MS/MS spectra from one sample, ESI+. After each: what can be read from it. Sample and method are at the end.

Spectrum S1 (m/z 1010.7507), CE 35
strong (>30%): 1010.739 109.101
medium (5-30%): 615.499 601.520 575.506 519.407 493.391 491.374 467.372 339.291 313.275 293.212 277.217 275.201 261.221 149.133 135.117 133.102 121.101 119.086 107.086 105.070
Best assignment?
Small ions: 149.133 C11H17+, 133.102 C10H13+, 119.086 C9H11+, 109.101 C8H13+, 107.086 C8H11+, 105.070 C8H9+. The spectrum may be mixed. tR 432 s.

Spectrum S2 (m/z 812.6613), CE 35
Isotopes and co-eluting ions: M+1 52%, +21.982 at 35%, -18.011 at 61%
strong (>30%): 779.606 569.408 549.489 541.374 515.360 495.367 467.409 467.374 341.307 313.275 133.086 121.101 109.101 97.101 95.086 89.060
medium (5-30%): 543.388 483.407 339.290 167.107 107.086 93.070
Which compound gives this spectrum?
Small ions: 133.086 C6H13O3+, 109.101 C8H13+, 107.086 C8H11+, 97.101 C7H13+, 95.086 C7H11+, 93.070 C7H9+, 89.060 C4H9O2+. tR 432 s.

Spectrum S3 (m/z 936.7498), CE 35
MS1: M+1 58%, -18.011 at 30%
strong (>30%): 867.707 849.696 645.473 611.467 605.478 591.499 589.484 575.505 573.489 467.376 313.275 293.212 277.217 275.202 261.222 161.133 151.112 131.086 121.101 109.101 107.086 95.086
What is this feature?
Tentative composition C55H102NO10+. Estimated probability 0.65. tR 432 s.
Peaks:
- 95.086 C7H11+
- 107.086 C8H11+
- 109.101 C8H13+
- 131.086 C10H11+
- 151.112 C10H15O+
- 161.133 C12H17+
- 261.222 C18H29O+
- 275.202 C18H27O2+
- 277.217 C18H29O2+
- 293.212 C18H29O3+
- 313.275 C19H37O3+
- 573.489 C37H65O4+
- 575.505 C37H67O4+
- 589.484 C37H65O5+
- 591.499 C37H67O5+
- 605.478 C37H65O6+

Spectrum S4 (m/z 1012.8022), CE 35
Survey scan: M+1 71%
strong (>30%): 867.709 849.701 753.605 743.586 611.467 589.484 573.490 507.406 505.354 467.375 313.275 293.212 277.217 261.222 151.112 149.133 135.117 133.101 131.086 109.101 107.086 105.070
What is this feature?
Tentative composition C58H110NO12+. This scan alone may not settle the call. Estimated probability 0.75. tR 432 s.
Peaks:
- 105.070 C8H9+
- 107.086 C8H11+
- 109.101 C8H13+
- 131.086 C10H11+
- 133.101 C10H13+
- 149.133 C11H17+
- 151.112 C10H15O+
- 261.222 C18H29O+
- 277.217 C18H29O2+
- 293.212 C18H29O3+
- 313.275 C19H37O3+
- 467.375 C28H51O5+
- 505.354 C30H49O6+
- 507.406 C31H55O5+
- 573.490 C37H65O4+
- 589.484 C37H65O5+
- 849.701 C48H97O11+
- 867.709 C55H95O7+

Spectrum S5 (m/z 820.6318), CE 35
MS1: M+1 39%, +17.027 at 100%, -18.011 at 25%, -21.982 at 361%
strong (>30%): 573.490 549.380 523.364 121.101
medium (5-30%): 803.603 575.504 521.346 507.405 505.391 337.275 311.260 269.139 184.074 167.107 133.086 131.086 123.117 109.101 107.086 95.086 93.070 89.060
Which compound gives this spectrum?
Precursor loses NH3 to 803.603. Small ions: 133.086 C6H13O3+, 131.086 C10H11+, 123.117 C9H15+, 109.101 C8H13+, 107.086 C8H11+, 95.086 C7H11+, 93.070 C7H9+, 89.060 C4H9O2+. tR 432 s.

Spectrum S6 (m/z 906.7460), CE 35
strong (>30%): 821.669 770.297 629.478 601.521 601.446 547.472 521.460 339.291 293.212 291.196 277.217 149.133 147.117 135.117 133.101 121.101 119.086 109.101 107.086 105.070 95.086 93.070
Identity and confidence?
Small ions: 149.133 C11H17+, 147.117 C11H15+, 133.101 C10H13+, 119.086 C9H11+, 109.101 C8H13+, 107.086 C8H11+, 105.070 C8H9+, 95.086 C7H11+, 93.070 C7H9+. The spectrum may be mixed. tR 433 s.

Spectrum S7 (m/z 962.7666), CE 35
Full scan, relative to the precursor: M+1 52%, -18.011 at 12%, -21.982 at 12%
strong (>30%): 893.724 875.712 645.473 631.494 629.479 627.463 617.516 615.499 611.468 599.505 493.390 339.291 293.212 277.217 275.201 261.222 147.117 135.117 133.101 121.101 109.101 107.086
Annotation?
Small ions: 147.117 C11H15+, 133.101 C10H13+, 109.101 C8H13+, 107.086 C8H11+. tR 433 s.

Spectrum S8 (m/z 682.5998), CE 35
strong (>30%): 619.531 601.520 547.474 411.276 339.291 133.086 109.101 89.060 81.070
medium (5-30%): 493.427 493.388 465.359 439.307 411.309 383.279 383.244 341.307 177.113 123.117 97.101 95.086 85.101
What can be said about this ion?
Likely formula C41H76O6 ([M+NH4]+, ion C41H80NO6+). Estimated probability 0.79. The spectrum may be mixed. tR 434 s.
Peaks:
- 81.070 C6H9+
- 85.101 C6H13+
- 95.086 C7H11+
- 97.101 C7H13+
- 109.101 C8H13+
- 123.117 C9H15+
- 339.291 C21H39O3+
- 341.307 C24H39N+•
- 383.279 C22H39O5+
- 411.309 C24H43O5+
- 493.427 C31H57O4+
- 601.520 C39H69O4+
- 619.531 C39H71O5+

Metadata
Source: Homo sapiens
Mass spectrometer: Obitrap ID-X Tribrid
Study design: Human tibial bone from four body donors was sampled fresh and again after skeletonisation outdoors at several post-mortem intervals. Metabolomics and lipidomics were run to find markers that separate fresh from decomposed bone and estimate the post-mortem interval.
Run details: method: reversed-phase C18, positive ESI, lipidomics; time: 2-10 days (fresh, pre-placement); decomposition stage: Fresh; material: tibial bone; clinical group: deceased body donor
Dataset: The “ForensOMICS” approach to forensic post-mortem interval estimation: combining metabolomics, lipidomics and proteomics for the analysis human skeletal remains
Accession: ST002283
